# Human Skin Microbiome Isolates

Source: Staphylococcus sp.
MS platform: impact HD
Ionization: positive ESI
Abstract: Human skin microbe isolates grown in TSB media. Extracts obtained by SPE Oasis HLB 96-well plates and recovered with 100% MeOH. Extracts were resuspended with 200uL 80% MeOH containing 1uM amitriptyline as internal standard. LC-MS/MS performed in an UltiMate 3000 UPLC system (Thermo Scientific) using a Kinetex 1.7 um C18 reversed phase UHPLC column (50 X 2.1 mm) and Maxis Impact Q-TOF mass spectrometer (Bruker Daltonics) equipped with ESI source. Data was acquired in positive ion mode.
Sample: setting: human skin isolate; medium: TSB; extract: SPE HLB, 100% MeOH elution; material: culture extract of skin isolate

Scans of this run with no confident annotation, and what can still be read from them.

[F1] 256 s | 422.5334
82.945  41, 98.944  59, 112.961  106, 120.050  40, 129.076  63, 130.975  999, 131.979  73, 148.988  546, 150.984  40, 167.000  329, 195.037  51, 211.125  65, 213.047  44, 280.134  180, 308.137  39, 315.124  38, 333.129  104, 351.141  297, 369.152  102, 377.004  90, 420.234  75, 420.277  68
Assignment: Likely inorganic or metal-containing ion. A better scan would help confirm this. Estimated probability 0.78.

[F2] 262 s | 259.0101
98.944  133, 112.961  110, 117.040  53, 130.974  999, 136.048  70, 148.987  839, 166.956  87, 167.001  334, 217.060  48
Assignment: Likely inorganic or metal-containing ion. A better scan would help confirm this. Estimated probability 0.69.

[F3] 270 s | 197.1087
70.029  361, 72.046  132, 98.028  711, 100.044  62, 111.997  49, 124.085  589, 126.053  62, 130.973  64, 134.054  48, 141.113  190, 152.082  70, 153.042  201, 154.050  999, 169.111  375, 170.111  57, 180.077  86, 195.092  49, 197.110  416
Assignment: No confident formula. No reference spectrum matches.

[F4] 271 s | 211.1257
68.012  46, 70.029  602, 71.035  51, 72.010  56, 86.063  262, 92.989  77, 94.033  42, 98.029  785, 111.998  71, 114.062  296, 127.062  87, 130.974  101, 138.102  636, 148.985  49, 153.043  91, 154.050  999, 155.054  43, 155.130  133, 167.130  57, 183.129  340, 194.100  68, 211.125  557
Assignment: No confident formula. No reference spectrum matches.

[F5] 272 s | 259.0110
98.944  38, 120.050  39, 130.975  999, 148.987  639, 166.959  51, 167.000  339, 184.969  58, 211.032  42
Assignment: Likely inorganic or metal-containing ion. A better scan would help confirm this. Estimated probability 0.78.

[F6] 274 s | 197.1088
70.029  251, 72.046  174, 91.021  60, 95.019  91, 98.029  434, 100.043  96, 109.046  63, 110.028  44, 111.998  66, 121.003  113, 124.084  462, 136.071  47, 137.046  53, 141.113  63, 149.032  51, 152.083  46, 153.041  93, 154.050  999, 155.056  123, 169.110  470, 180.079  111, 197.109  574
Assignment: No confident formula. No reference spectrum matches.

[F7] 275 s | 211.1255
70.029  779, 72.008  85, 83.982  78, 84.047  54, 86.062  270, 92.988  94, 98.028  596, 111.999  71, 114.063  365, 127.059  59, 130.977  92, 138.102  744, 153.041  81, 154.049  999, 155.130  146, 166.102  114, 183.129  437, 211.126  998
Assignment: No confident formula. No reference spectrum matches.

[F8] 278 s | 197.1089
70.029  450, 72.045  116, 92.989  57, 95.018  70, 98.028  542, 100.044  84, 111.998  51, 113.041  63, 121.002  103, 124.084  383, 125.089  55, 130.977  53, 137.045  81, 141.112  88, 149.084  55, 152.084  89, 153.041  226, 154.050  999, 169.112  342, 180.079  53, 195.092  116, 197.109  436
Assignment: No confident formula. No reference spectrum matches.

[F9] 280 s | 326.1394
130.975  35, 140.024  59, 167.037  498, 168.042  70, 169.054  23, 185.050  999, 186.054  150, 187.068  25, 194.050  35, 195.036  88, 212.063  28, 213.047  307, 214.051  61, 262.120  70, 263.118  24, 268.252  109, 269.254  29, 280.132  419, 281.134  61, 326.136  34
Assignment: Likely formula C19H19NO4 ([M+H]+, ion C19H20NO4+). Much of the strong signal is not assigned to this ion.

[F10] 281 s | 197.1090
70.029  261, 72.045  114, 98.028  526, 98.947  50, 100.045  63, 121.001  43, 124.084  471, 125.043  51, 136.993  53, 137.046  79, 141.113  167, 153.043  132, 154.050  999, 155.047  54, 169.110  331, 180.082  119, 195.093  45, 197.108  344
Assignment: Mass differences fit NH3 to 180.082. No confident formula. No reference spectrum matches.

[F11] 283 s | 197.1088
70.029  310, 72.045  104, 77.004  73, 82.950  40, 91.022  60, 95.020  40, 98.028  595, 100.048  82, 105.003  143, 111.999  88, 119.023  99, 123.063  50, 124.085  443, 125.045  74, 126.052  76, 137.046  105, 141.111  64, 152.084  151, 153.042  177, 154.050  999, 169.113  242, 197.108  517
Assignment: Mass differences fit CO to 169.113. No confident formula. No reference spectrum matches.

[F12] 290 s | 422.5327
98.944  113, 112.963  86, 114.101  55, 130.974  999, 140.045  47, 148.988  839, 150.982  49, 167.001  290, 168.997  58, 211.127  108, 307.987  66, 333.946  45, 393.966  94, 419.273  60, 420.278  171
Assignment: Likely inorganic or metal-containing ion. Estimated probability 0.80.

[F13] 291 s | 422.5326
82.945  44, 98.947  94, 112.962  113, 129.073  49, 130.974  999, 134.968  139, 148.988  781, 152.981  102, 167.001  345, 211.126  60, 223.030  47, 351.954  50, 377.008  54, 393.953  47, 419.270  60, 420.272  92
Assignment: Likely inorganic or metal-containing ion. Estimated probability 0.80.

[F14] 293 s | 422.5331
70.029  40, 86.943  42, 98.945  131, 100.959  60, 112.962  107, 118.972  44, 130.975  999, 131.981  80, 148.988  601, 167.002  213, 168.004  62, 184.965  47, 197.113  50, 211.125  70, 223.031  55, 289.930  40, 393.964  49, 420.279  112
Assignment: Likely inorganic or metal-containing ion. Estimated probability 0.80.

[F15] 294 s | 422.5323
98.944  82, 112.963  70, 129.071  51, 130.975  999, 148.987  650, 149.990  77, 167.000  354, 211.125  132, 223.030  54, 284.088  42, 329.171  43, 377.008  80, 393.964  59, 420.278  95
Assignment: Likely inorganic or metal-containing ion. Estimated probability 0.80.

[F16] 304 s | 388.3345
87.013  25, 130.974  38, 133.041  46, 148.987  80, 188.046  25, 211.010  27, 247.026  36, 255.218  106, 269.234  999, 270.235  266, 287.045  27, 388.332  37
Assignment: Candidate ion formulas, none certain: C22H47NO2P+ (51% of fragment height). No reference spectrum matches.

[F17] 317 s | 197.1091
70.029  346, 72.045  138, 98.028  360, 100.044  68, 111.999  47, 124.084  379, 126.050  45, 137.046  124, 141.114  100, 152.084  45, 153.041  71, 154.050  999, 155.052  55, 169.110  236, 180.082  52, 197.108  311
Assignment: No confident formula. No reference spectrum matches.

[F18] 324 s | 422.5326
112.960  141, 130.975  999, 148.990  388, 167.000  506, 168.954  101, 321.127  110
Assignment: Likely inorganic or metal-containing ion. Estimated probability 0.80.

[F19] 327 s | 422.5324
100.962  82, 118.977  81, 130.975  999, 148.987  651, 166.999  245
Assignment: Likely inorganic or metal-containing ion. A better scan would help confirm this. Estimated probability 0.78.

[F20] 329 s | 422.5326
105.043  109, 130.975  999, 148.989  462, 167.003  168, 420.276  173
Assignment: Likely inorganic or metal-containing ion. A better scan would help confirm this. Estimated probability 0.78.

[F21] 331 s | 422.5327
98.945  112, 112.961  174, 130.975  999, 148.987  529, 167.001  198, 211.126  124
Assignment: Likely inorganic or metal-containing ion. Estimated probability 0.80.

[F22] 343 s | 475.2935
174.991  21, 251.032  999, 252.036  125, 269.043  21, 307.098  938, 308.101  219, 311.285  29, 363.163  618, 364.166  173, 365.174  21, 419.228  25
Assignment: Ion formula probably C26H35N8O+. This ion alone may not settle the call. Much of the strong signal is not assigned to this ion.
